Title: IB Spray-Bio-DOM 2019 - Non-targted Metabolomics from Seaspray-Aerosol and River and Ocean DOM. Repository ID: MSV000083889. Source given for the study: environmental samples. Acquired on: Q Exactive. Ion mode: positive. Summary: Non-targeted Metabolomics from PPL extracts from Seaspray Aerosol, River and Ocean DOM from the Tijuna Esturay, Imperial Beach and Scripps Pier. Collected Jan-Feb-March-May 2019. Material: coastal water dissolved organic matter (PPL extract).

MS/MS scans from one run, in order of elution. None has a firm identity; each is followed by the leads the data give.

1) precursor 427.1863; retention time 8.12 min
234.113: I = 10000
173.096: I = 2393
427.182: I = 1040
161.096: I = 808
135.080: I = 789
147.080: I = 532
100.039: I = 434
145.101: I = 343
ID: [M+H]+ of C23H26N2O6; best candidate, uncertain: CC(C)(c1ccc(OCC2CNC(=O)O2)cc1)c1ccc(OCC2CNC(=O)O2)cc1.
Peak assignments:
100.039 = C4H6NO2+
135.080 = C9H11O+
147.080 = C10H11O+
161.096 = C11H13O+
173.096 = C12H13O+
234.113 = C13H16NO3+
427.182 = precursor
Possible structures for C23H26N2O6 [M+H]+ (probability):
CC(C)(c1ccc(OCC2CNC(=O)O2)cc1)c1ccc(OCC2CNC(=O)O2)cc1 (56%)
none of these (44%)

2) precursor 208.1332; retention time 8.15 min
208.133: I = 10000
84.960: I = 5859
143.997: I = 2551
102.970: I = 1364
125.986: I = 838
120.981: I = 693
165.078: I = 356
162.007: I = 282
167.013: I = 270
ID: Ion formula probably C12H18NO2+.

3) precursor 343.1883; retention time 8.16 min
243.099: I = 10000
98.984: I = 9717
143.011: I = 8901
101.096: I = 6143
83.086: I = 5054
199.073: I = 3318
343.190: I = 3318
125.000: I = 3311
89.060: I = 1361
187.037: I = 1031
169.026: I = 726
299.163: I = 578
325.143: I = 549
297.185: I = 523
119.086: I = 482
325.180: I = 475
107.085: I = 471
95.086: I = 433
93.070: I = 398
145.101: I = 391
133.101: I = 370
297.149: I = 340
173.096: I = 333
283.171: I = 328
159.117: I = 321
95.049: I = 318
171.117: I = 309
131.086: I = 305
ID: [M+H]+ of C14H31O7P; best candidate, uncertain: bis(2-butoxyethyl) 2-hydroxyethyl phosphate, CCCCOCCOP(=O)(OCCO)OCCOCCCC. Class: Organic phosphoric acids and derivatives.
Peak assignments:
83.086 = C6H11+
89.060 = C4H9O2+
95.086 = C7H11+
98.984 = H4O4P+
101.096 = C6H13O+
107.085 = C8H11+
119.086 = C9H11+
125.000 = C2H6O4P+
143.011 = C2H8O5P+
169.026 = C4H10O5P+
187.037 = C4H12O6P+
199.073 = C6H16O5P+
243.099 = C8H20O6P+
299.163 = C12H28O6P+
343.190 = precursor
Possible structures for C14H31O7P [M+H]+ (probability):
bis(2-butoxyethyl) 2-hydroxyethyl phosphate, CCCCOCCOP(=O)(OCCO)OCCOCCCC (62%)
CCCCOCCOCCOP(=O)(O)OCCOCCCC (in silico) (5%)
none of these (33%)

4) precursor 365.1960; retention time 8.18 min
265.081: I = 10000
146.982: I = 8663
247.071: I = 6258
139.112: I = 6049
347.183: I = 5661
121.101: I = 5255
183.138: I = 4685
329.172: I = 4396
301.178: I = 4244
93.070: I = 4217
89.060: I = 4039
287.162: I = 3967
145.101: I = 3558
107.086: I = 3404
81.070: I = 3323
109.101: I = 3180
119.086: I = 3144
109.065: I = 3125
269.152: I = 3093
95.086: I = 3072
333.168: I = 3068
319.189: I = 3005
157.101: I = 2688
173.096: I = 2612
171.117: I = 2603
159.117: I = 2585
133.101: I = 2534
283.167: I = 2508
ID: Composition C20H29O6+; not identified further.
Peak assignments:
81.070 = C6H9+
89.060 = C4H9O2+
93.070 = C7H9+
95.086 = C7H11+
107.086 = C8H11+
109.065 = C7H9O+
109.101 = C8H13+
119.086 = C9H11+
121.101 = C9H13+
133.101 = C10H13+
139.112 = C9H15O+
157.101 = C12H13+
159.117 = C12H15+
171.117 = C13H15+
173.096 = C12H13O+
183.138 = C11H19O2+
Possible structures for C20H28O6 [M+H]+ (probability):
CC1C(=O)C23CC1CCC2C12COC(O)C1C(C)(C)C(O)CC2OC3=O (12%)
CC1CC2OC(=O)C3(C)C(=O)CCC(C)(C23)C12CCC1(COC(O)C1)O2 (9%)
CC1CC2OC(=O)C3(C)CCCC(C)(C23)C12CCC1(COC(=O)C1O)O2 (4%)
none of these (75%)

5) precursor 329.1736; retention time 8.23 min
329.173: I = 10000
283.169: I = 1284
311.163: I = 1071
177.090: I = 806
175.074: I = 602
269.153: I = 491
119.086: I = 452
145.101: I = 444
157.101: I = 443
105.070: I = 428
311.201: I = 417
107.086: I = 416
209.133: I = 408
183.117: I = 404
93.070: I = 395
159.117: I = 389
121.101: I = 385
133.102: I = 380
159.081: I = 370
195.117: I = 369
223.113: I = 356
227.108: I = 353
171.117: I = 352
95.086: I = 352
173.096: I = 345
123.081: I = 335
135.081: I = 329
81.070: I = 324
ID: Precursor loses H2O to 311.163, CH2O2 to 283.169, C2H4O2 to 269.153, C6H10O4 to 183.117. Low-mass fragments fit 171.117 C13H15+, 159.117 C12H15+, 157.101 C12H13+, 135.081 C9H11O+, 133.102 C10H13+, 123.081 C8H11O+, 121.101 C9H13+, 119.086 C9H11+, 107.086 C8H11+, 105.070 C8H9+, 95.086 C7H11+, 93.070 C7H9+, 81.070 C6H9+. No confident formula. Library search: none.

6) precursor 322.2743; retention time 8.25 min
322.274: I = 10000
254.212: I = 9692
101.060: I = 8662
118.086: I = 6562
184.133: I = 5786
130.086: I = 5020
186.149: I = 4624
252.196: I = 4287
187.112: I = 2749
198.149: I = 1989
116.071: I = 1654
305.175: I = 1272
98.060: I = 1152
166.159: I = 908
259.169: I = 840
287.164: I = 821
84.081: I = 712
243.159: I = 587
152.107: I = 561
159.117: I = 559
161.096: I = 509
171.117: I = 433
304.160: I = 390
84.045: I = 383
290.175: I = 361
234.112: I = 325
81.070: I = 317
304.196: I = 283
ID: C20H36NO2+; most likely C20H35NO2 as [M+H]+. No structure assigned.
Peak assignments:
84.081 = C5H10N+
98.060 = C5H8NO+
101.060 = C5H9O2+
116.071 = C5H10NO2+
118.086 = C5H12NO2+
130.086 = C6H12NO2+
152.107 = C9H14NO+
159.117 = C12H15+
161.096 = C11H13O+
166.159 = C11H20N+
171.117 = C13H15+
184.133 = C10H18NO2+
186.149 = C10H20NO2+
198.149 = C11H20NO2+
252.196 = C15H26NO2+
254.212 = C15H28NO2+
322.274 = precursor

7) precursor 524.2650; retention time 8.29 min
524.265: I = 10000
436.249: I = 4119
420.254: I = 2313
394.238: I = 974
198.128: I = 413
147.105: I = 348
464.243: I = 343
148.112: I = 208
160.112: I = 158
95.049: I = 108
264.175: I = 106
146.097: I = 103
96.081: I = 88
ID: Ion formula probably C30H38NO7+.
Peak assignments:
148.112 = C10H14N+
198.128 = C14H16N+
394.238 = C25H32NO3+
420.254 = C27H34NO3+
436.249 = C27H34NO4+
464.243 = C28H34NO5+
524.265 = precursor

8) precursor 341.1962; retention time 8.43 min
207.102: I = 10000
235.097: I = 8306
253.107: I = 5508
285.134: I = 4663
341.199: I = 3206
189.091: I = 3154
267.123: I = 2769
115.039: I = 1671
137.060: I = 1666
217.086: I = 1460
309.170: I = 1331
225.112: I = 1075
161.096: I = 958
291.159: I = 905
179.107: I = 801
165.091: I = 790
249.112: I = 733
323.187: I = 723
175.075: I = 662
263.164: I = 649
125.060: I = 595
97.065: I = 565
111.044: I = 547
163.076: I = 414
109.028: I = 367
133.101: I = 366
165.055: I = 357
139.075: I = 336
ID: C18H29O6+; most likely C18H28O6 as [M+H]+. No structure assigned.
Peak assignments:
97.065 = C6H9O+
111.044 = C6H7O2+
115.039 = C5H7O3+
125.060 = C7H9O2+
137.060 = C8H9O2+
161.096 = C11H13O+
163.076 = C10H11O2+
165.091 = C10H13O2+
175.075 = C11H11O2+
179.107 = C11H15O2+
207.102 = C12H15O3+
225.112 = C12H17O4+
253.107 = C13H17O5+
263.164 = C16H23O3+
267.123 = C14H19O5+
285.134 = C14H21O6+
291.159 = C17H23O4+
309.170 = C17H25O5+
341.199 = precursor

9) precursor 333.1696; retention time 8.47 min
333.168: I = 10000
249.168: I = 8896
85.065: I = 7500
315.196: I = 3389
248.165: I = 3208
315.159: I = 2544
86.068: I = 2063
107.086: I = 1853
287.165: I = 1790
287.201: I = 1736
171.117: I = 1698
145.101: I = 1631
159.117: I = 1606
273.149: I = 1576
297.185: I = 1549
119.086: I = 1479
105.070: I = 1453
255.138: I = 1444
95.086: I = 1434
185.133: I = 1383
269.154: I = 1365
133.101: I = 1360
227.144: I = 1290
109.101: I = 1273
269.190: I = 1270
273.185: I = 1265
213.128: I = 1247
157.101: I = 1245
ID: Composition C19H25O5+; not identified further.
Peak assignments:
85.065 = C5H9O+
95.086 = C7H11+
105.070 = C8H9+
107.086 = C8H11+
109.101 = C8H13+
119.086 = C9H11+
133.101 = C10H13+
157.101 = C12H13+
159.117 = C12H15+
171.117 = C13H15+
185.133 = C14H17+
213.128 = C15H17O+
227.144 = C16H19O+
255.138 = C17H19O2+
269.154 = C18H21O2+
273.149 = C17H21O3+
287.165 = C18H23O3+
315.159 = C19H23O4+
333.168 = precursor

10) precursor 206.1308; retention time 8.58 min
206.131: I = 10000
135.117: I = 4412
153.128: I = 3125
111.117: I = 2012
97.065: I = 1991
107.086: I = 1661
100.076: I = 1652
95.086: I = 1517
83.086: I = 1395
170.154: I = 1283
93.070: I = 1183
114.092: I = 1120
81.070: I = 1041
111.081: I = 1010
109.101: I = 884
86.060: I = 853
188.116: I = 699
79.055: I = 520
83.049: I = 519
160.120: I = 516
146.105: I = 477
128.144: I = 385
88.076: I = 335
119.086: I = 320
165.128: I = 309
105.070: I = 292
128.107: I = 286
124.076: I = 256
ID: Ion formula probably C10H21ClNO+.
Peak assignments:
79.055 = C6H7+
81.070 = C6H9+
83.049 = C5H7O+
83.086 = C6H11+
86.060 = C4H8NO+
88.076 = C4H10NO+
93.070 = C7H9+
95.086 = C7H11+
97.065 = C6H9O+
100.076 = C5H10NO+
107.086 = C8H11+
109.101 = C8H13+
111.081 = C7H11O+
111.117 = C8H15+
114.092 = C6H12NO+
128.107 = C7H14NO+
128.144 = C8H18N+
170.154 = C10H20NO+
206.131 = precursor

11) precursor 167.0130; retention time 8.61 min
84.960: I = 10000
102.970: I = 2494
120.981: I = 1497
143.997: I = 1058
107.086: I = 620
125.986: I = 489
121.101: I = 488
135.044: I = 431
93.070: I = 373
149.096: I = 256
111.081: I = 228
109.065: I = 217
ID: Reads as inorganic or metal-containing ion.

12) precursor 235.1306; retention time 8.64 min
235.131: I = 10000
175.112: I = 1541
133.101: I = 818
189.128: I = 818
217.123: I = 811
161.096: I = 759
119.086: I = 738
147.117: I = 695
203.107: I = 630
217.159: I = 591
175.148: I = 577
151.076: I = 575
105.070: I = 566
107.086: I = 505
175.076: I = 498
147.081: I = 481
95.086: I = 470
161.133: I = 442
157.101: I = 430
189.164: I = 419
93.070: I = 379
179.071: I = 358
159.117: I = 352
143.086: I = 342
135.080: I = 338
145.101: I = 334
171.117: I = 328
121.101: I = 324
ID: C12H20NaO3+; most likely C12H20O3 as [M+Na]+. No structure assigned.
Peak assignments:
93.070 = C7H9+
95.086 = C7H11+
105.070 = C8H9+
107.086 = C8H11+
119.086 = C9H11+
121.101 = C9H13+
133.101 = C10H13+
135.080 = C9H11O+
143.086 = C11H11+
147.081 = C10H11O+
147.117 = C11H15+
151.076 = C9H11O2+
157.101 = C12H13+
159.117 = C12H15+
161.096 = C11H13O+
161.133 = C12H17+
175.112 = C12H15O+
235.131 = precursor

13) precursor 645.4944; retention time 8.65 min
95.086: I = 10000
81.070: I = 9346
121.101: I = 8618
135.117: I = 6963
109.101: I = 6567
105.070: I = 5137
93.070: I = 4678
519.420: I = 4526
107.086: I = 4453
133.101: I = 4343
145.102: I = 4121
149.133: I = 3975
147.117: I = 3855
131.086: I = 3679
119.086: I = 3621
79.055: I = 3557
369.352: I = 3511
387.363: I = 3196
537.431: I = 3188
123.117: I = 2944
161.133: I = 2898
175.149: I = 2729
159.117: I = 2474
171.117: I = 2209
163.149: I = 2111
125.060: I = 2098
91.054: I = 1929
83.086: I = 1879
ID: Ion formula probably C36H69O9+. Another ion of the same compound would help confirm this.
Peak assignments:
79.055 = C6H7+
81.070 = C6H9+
83.086 = C6H11+
91.054 = C7H7+
93.070 = C7H9+
95.086 = C7H11+
105.070 = C8H9+
107.086 = C8H11+
109.101 = C8H13+
119.086 = C9H11+
121.101 = C9H13+
123.117 = C9H15+
125.060 = C7H9O2+
131.086 = C10H11+
133.101 = C10H13+
135.117 = C10H15+
147.117 = C11H15+
149.133 = C11H17+
159.117 = C12H15+
161.133 = C12H17+
163.149 = C12H19+
171.117 = C13H15+
175.149 = C13H19+

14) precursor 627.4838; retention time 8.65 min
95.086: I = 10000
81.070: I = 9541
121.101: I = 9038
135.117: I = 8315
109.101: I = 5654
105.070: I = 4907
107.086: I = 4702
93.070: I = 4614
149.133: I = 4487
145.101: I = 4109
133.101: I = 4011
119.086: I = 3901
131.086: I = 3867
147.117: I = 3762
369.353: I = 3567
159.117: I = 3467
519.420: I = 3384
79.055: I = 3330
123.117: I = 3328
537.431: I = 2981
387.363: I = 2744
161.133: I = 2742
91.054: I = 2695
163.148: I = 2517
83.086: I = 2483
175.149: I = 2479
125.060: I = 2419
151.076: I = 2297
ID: C36H67O8+; most likely C36H66O8 as [M+H]+. No structure assigned.
Peak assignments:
79.055 = C6H7+
81.070 = C6H9+
83.086 = C6H11+
91.054 = C7H7+
93.070 = C7H9+
95.086 = C7H11+
105.070 = C8H9+
107.086 = C8H11+
109.101 = C8H13+
119.086 = C9H11+
121.101 = C9H13+
123.117 = C9H15+
125.060 = C7H9O2+
131.086 = C10H11+
133.101 = C10H13+
135.117 = C10H15+
147.117 = C11H15+
149.133 = C11H17+
151.076 = C9H11O2+
159.117 = C12H15+
161.133 = C12H17+
163.148 = C12H19+
175.149 = C13H19+
387.363 = C27H47O+
537.431 = C36H57O3+

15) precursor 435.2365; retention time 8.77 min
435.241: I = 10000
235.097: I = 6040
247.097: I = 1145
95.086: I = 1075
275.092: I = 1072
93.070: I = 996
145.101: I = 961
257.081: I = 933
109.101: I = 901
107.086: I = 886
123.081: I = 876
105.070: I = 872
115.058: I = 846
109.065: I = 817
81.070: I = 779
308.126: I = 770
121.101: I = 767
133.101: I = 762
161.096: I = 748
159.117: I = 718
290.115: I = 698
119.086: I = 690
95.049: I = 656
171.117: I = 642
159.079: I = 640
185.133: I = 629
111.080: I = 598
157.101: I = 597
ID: Low-mass fragments fit 171.117 C13H15+, 159.117 C12H15+, 157.101 C12H13+, 133.101 C10H13+, 123.081 C8H11O+, 121.101 C9H13+, 119.086 C9H11+, 111.080 C7H11O+, 109.101 C8H13+, 109.065 C7H9O+, 107.086 C8H11+, 105.070 C8H9+, 95.086 C7H11+, 95.049 C6H7O+, 93.070 C7H9+, 81.070 C6H9+. No confident formula. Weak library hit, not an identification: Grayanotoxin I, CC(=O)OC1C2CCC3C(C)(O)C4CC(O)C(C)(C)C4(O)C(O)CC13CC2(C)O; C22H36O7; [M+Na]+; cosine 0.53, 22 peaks. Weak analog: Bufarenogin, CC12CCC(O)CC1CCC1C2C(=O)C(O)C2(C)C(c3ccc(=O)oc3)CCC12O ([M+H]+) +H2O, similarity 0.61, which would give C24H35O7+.

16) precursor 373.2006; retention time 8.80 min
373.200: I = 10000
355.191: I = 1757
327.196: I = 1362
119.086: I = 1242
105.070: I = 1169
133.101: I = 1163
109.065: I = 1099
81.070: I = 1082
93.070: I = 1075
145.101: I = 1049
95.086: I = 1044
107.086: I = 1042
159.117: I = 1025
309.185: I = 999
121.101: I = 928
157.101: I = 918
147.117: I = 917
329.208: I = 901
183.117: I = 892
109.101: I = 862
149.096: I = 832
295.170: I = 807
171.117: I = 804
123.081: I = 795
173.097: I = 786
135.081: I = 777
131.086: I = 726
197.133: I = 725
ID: Composition C22H29O5+; not identified further. This scan alone may not settle the call.
Peak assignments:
81.070 = C6H9+
93.070 = C7H9+
95.086 = C7H11+
105.070 = C8H9+
107.086 = C8H11+
109.065 = C7H9O+
109.101 = C8H13+
119.086 = C9H11+
121.101 = C9H13+
123.081 = C8H11O+
131.086 = C10H11+
133.101 = C10H13+
135.081 = C9H11O+
147.117 = C11H15+
149.096 = C10H13O+
157.101 = C12H13+
159.117 = C12H15+
171.117 = C13H15+
173.097 = C12H13O+
183.117 = C14H15+
197.133 = C15H17+
295.170 = C20H23O2+
309.185 = C21H25O2+
327.196 = C21H27O3+
355.191 = C22H27O4+
373.200 = precursor

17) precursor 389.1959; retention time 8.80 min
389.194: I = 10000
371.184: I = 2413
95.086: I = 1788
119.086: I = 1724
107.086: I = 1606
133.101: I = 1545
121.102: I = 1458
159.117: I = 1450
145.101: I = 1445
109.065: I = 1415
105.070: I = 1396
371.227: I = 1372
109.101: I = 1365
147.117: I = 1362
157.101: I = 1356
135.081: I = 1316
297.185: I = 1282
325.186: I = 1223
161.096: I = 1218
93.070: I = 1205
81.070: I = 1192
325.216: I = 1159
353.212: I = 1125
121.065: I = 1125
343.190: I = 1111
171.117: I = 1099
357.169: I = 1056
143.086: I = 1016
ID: Composition C22H29O6+; not identified further.
Peak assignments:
81.070 = C6H9+
93.070 = C7H9+
95.086 = C7H11+
105.070 = C8H9+
107.086 = C8H11+
109.065 = C7H9O+
109.101 = C8H13+
119.086 = C9H11+
121.065 = C8H9O+
121.102 = C9H13+
133.101 = C10H13+
135.081 = C9H11O+
143.086 = C11H11+
147.117 = C11H15+
157.101 = C12H13+
159.117 = C12H15+
161.096 = C11H13O+
171.117 = C13H15+
297.185 = C20H25O2+
343.190 = C21H27O4+
357.169 = C21H25O5+
389.194 = precursor

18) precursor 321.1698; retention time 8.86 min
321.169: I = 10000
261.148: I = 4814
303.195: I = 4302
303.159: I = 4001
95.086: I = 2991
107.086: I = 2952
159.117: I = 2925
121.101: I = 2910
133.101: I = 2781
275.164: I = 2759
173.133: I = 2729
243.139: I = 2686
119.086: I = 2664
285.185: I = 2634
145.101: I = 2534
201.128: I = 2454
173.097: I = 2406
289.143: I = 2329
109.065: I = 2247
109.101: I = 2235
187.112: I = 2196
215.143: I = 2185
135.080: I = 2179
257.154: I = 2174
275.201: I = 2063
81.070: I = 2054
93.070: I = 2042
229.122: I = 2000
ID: C18H25O5+; most likely C18H24O5 as [M+H]+. No structure assigned.
Peak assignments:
81.070 = C6H9+
93.070 = C7H9+
95.086 = C7H11+
107.086 = C8H11+
109.065 = C7H9O+
109.101 = C8H13+
119.086 = C9H11+
121.101 = C9H13+
133.101 = C10H13+
135.080 = C9H11O+
159.117 = C12H15+
173.097 = C12H13O+
173.133 = C13H17+
187.112 = C13H15O+
201.128 = C14H17O+
215.143 = C15H19O+
229.122 = C15H17O2+
243.139 = C16H19O2+
257.154 = C17H21O2+
261.148 = C16H21O3+
275.164 = C17H23O3+
289.143 = C17H21O4+
303.159 = C18H23O4+
321.169 = precursor

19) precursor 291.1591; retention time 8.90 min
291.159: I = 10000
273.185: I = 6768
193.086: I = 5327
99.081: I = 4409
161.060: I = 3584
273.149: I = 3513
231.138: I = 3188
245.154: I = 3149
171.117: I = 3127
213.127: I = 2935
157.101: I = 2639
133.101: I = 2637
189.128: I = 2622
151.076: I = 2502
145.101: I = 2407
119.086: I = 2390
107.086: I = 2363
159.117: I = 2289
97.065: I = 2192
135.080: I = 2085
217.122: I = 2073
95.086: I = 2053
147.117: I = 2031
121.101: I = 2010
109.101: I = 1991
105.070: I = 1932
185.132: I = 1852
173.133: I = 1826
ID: Composition C17H23O4+; not identified further.
Peak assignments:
95.086 = C7H11+
97.065 = C6H9O+
99.081 = C6H11O+
105.070 = C8H9+
107.086 = C8H11+
109.101 = C8H13+
119.086 = C9H11+
121.101 = C9H13+
133.101 = C10H13+
135.080 = C9H11O+
147.117 = C11H15+
151.076 = C9H11O2+
157.101 = C12H13+
159.117 = C12H15+
161.060 = C10H9O2+
171.117 = C13H15+
173.133 = C13H17+
185.132 = C14H17+
189.128 = C13H17O+
193.086 = C11H13O3+
213.127 = C15H17O+
217.122 = C14H17O2+
231.138 = C15H19O2+
245.154 = C16H21O2+
273.149 = C17H21O3+
291.159 = precursor
